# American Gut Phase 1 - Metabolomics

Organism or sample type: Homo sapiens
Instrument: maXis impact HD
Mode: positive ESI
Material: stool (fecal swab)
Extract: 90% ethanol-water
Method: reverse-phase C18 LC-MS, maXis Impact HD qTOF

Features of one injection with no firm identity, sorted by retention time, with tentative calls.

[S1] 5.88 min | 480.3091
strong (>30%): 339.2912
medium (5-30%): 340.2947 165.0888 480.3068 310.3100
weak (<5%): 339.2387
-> Composition C23H47NO7P+; not identified further.

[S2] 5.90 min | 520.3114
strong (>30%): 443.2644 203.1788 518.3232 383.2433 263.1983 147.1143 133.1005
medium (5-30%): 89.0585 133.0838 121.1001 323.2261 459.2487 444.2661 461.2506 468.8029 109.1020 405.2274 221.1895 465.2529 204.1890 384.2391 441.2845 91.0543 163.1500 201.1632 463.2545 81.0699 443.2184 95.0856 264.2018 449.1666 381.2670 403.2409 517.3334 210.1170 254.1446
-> Composition C25H46NO10+; not identified further. This scan alone may not settle the call. Confidence 0.94.
Fragment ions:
  81.0699 = C6H9+
  89.0585 = C4H9O2+
  91.0543 = C7H7+
  95.0856 = C7H11+
  121.1001 = C9H13+
  133.1005 = C10H13+
  201.1632 = C15H21+
  203.1788 = C15H23+
  221.1895 = C15H25O+
  383.2433 = C24H33NO3+•
  405.2274 = C23H33O6+ (C2H13NO4 lost)
  441.2845 = C24H41O7+ (CH5NO3 lost)
  443.2644 = C23H39O8+ (C2H7NO2 lost)

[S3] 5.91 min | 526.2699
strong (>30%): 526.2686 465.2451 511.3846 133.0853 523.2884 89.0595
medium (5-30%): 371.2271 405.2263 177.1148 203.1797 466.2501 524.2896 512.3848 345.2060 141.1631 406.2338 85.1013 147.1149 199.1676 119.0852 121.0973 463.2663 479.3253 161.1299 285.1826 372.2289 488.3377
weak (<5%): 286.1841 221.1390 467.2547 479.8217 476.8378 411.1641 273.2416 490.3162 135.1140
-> By mass alone: 141.1631 C10H21+, 133.0853 C6H13O3+, 121.0973 C4H13N2O2+, 119.0852 C9H11+, 89.0595 C4H9O2+, 85.1013 C6H13+. Commonly read as 133.0853 (polyethylene glycol unit), 89.0595 (polyethylene glycol unit), though other structures fit.

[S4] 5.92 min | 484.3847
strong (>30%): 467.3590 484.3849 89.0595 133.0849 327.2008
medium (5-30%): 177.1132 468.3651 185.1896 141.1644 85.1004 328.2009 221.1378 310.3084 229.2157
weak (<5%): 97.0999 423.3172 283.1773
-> Composition C24H54NO8+; not identified further.

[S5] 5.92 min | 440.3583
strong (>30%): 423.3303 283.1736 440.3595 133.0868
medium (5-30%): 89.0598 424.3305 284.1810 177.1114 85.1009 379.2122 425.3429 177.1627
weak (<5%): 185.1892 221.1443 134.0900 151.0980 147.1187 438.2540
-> Tentatively CCCCCCCCCCOCCOCCOCCOCCOCCOCCO or a related isomer (C22H46O7, [M+NH4]+). Likely class: Organooxygen compounds. Confidence 0.61.
Structure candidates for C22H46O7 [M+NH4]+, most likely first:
  0.61 CCCCCCCCCCOCCOCCOCCOCCOCCOCCO
  0.05 CC(C)CCCCCCCOCCOCCOCCOCCOCCOCCO
  0.03 CCCCCC(CCC)COCCOCCOCCOCCOCCOCCO
  0.31 other
Fragment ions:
  85.1009 = C6H13+
  89.0598 = C4H9O2+
  177.1114 = C8H17O4+
  177.1627 = C13H21+
  185.1892 = C12H25O+
  283.1736 = C12H27O7+ (C10H23N lost)
  423.3303 = C22H47O7+ (NH3 lost)
  440.3595 = C22H50NO7+ precursor

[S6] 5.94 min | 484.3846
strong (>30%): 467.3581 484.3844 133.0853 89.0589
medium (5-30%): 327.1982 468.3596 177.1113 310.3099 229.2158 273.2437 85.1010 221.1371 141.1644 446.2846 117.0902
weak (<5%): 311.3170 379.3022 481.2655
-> Tentatively CCCCCCCCCCOCCOCCOCCOCCOCCOCCOCCO or a related isomer (C24H50O8, [M+NH4]+). Confidence 0.57.
Structure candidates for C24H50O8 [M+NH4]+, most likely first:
  0.57 CCCCCCCCCCOCCOCCOCCOCCOCCOCCOCCO
  0.06 CC(C)CCCCCCCOCCOCCOCCOCCOCCOCCOCCO
  0.37 other
Fragment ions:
  85.1010 = C6H13+
  89.0589 = C4H9O2+
  117.0902 = C6H13O2+
  133.0853 = C6H13O3+
  177.1113 = C8H17O4+
  221.1371 = C10H21O5+
  229.2158 = C14H29O2+
  467.3581 = C24H51O8+ (NH3 lost)
  484.3844 = C24H54NO8+ precursor

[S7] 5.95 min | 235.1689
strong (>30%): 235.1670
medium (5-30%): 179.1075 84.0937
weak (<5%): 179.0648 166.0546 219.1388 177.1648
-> Composition C15H23O2+; not identified further. This scan alone may not settle the call.

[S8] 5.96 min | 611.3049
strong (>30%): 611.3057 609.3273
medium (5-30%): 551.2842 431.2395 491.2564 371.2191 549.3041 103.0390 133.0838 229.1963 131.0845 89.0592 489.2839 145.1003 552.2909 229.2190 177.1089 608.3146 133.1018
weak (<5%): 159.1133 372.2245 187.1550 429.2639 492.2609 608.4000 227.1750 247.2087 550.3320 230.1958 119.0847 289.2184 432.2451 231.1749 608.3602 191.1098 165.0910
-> Precursor loses C6H12O6 to 431.2395. By mass alone: 145.1003 C11H13+, 131.0845 C10H11+, 119.0847 C9H11+, 103.0390 C4H7O3+, 89.0592 C4H9O2+.

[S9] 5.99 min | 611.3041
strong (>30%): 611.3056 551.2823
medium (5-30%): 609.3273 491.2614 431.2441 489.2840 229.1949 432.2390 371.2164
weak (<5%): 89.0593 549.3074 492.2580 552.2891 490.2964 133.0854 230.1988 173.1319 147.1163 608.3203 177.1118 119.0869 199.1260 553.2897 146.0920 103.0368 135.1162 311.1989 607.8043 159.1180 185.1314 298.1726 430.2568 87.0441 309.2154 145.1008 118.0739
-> Precursor loses C2H4O2 to 551.2823. By mass alone: 173.1319 C13H17+, 147.1163 C11H15+, 146.0920 C5H12N3O2+, 135.1162 C10H15+, 133.0854 C6H13O3+, 89.0593 C4H9O2+, 87.0441 C4H7O2+. Commonly read as 89.0593 (polyethylene glycol unit), though other structures fit.

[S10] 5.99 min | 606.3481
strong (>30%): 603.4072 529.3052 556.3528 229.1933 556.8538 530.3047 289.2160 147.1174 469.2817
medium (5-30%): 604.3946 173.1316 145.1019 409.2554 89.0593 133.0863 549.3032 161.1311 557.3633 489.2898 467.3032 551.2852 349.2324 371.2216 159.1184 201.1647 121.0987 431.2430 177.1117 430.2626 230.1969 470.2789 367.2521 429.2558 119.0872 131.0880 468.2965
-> Tentative composition C29H52NO12+. This scan alone may not settle the call.

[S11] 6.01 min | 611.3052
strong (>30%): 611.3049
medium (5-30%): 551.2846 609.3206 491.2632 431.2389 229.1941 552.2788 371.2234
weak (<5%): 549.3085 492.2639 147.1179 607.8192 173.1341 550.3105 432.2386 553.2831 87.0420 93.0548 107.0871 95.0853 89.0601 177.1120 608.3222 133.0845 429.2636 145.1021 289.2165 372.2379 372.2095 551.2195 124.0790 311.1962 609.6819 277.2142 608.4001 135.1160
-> Tentative composition C29H48NaO12+. This scan alone may not settle the call. Confidence 0.85.
Fragment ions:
  89.0601 = C4H9O2+
  93.0548 = C3H9O3+
  95.0853 = C7H11+
  133.0845 = C6H13O3+
  135.1160 = C10H15+
  177.1120 = C8H17O4+
  229.1941 = C17H25+
  277.2142 = C18H29O2+
  289.2165 = C19H29O2+
  311.1962 = C19H28NaO2+
  429.2636 = C26H37O5+ (C3H11NaO7 lost)
  431.2389 = C23H36NaO6+ (C6H12O6 lost)
  491.2632 = C27H39O8+ (C2H9NaO4 lost)
  550.3105 = C28H47NaO9+•
  551.2846 = C29H43O10+ (H5NaO2 lost)
  611.3049 = C29H48NaO12+ precursor

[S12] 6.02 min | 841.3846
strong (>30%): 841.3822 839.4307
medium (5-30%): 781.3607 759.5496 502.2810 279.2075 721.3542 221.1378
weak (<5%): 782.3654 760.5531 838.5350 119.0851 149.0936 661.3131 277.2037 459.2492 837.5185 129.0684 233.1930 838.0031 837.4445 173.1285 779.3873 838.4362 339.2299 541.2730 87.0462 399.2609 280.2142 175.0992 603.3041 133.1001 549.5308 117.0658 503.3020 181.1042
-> Tentative composition C39H62NaO18+. This ion alone may not settle the call.

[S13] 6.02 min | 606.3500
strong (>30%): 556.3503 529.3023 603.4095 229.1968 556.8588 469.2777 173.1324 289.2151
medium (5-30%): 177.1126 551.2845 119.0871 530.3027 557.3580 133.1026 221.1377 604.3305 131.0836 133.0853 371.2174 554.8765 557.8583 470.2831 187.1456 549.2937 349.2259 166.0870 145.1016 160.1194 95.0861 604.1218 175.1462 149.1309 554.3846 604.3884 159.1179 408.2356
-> Tentative composition C29H52NO12+. This scan alone may not settle the call.

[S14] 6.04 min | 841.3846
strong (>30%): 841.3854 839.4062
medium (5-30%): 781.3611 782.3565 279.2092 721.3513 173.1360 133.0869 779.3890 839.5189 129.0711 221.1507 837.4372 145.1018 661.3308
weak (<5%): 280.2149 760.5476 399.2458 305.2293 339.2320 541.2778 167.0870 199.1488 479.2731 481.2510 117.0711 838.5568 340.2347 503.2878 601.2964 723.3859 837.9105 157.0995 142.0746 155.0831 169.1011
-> Precursor loses C2H4O2 to 781.3611. By mass alone: 169.1011 C13H13+.

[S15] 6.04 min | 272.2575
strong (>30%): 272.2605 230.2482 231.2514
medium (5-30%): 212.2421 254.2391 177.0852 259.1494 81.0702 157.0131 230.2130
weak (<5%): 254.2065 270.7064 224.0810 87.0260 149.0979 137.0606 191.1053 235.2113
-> No confident match or formula.

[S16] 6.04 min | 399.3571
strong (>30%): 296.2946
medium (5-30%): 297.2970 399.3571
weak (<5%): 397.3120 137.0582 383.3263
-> [M+H]+ of C23H46N2O3; probably pendecamaine, CCCCCCCCCCCCCCCC(=O)NCCC[N+](C)(C)CC(=O)[O-] or a near isomer. This scan alone may not settle the call. Confidence 0.71.
Structure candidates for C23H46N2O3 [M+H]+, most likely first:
  0.71 pendecamaine, CCCCCCCCCCCCCCCC(=O)NCCC[N+](C)(C)CC(=O)[O-]
  0.29 other
Fragment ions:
  296.2946 = C19H38NO+ (C4H9NO2 lost)
  383.3263 = C22H43N2O3+ (CH4 lost)
  399.3571 = C23H47N2O3+ precursor
